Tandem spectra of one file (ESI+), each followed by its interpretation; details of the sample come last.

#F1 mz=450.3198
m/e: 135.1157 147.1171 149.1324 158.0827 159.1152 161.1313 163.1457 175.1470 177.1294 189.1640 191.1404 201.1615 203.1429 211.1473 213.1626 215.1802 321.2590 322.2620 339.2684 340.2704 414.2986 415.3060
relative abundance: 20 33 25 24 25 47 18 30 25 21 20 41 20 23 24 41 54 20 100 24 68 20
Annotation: [M+H]+ of C26H43NO5; best candidate, uncertain: Glycoursodeoxycholic acid, CC(CCC(=O)NCC(=O)O)C1CCC2C3C(O)CC4CC(O)CCC4(C)C3CCC12C. Class: Steroids and steroid derivatives. Confidence 0.63. Elutes at 7.4 min.
Possible structures for C26H43NO5 [M+H]+ (probability): Glycoursodeoxycholic acid, CC(CCC(=O)NCC(=O)O)C1CCC2C3C(O)CC4CC(O)CCC4(C)C3CCC12C: 63%; glycodeoxycholic acid, CC(CCC(=O)NCC(=O)O)C1CCC2C3CCC4CC(O)CCC4(C)C3CC(O)C12C: 3%; none of these: 34%
Assigned peaks: 135.1157 C10H15+; 147.1171 C11H15+; 149.1324 C11H17+; 161.1313 C12H17+; 175.1470 C13H19+; 189.1640 C14H21+; 203.1429 C14H19O+; 211.1473 C16H19+; 213.1626 C16H21+; 215.1802 C16H23+; 339.2684 C24H35O+; 414.2986 C26H40NO3+; 415.3060 C26H41NO3+•

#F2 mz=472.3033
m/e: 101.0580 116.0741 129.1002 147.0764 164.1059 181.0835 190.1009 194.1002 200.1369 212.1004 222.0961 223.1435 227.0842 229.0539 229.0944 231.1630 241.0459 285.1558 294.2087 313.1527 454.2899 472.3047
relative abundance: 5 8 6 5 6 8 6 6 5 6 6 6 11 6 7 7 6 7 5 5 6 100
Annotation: Composition C26H43NNaO5+; not identified further. This ion alone may not settle the call. Elutes at 7.4 min.

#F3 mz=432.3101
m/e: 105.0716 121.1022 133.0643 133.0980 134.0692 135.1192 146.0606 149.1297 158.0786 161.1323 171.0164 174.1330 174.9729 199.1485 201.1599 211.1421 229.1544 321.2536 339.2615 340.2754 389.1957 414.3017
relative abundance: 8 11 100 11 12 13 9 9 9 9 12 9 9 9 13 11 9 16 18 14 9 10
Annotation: Composition C26H42NO4+; not identified further. Elutes at 7.4 min.

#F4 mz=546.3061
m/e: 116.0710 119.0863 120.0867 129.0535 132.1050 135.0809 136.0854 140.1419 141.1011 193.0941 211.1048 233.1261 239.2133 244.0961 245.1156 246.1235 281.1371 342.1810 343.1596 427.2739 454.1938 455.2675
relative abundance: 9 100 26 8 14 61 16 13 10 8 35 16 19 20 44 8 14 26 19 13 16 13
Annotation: Best ion formula, uncertain: C30H44NO8+. A better scan would help confirm this. Confidence 0.79. Elutes at 7.6 min.
Assigned peaks: 119.0863 C9H11+; 129.0535 C6H9O3+; 135.0809 C9H11O+; 244.0961 C14H14NO3+; 245.1156 C15H17O3+; 281.1371 C15H21O5+; 342.1810 C21H26O4+•; 455.2675 C27H37NO5+•

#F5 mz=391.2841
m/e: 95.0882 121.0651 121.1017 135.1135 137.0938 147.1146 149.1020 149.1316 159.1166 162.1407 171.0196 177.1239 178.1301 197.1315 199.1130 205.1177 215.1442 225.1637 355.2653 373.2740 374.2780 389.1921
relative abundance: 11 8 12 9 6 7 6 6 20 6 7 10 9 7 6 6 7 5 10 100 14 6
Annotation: C24H39O4+; most likely C24H38O4 as [M+H]+. No structure assigned. Confidence 0.77. Elutes at 7.7 min.
Assigned peaks: 121.0651 C8H9O+; 121.1017 C9H13+; 149.1316 C11H17+; 159.1166 C12H15+; 197.1315 C15H17+; 373.2740 C24H37O3+

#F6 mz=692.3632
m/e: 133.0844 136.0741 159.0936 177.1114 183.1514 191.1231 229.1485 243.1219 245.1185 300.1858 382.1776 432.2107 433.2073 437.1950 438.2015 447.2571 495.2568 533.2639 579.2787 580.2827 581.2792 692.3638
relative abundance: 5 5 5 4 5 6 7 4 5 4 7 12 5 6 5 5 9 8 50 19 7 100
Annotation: C35H51N5NaO8+; most likely C35H51N5O8 as [M+Na]+. No structure assigned. This ion alone may not settle the call. Confidence 0.89. Elutes at 7.7 min.
Assigned peaks: 136.0741 C6H8N4+•; 245.1185 C18H15N+•; 300.1858 C9H26N5O6+; 382.1776 C24H25NNaO2+; 581.2792 C30H42N2NaO8+; 692.3638 precursor

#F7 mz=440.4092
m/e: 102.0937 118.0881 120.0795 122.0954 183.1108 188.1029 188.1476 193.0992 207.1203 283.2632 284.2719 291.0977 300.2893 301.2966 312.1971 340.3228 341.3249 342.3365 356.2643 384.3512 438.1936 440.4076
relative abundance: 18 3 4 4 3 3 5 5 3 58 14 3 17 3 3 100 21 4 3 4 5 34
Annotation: Composition C27H54NO3+; not identified further. A better scan would help confirm this. Elutes at 7.8 min.

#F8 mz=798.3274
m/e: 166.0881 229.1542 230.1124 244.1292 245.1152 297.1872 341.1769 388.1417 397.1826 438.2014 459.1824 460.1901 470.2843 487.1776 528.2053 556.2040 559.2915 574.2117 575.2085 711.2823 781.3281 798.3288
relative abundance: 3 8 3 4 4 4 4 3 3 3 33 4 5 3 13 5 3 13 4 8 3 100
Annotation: C35H49N7NaO13+; most likely C35H49N7O13 as [M+Na]+. No structure assigned. This ion alone may not settle the call. Confidence 0.89. Elutes at 7.8 min.
Assigned peaks: 229.1542 C11H21N2O3+; 297.1872 C9H25N6O5+; 798.3288 precursor

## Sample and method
Organism or sample type: Staphylococcus aureus
Mass spectrometer: maXis
Treatment: monoculture
Method: C18 reversed phase, maXis Q-TOF, ESI positive
Strain: JE2
Medium: BHI with XAD16
Extract: methanol-water (4:1)
Material: culture XAD16 extract
Setting: anaerobic
Data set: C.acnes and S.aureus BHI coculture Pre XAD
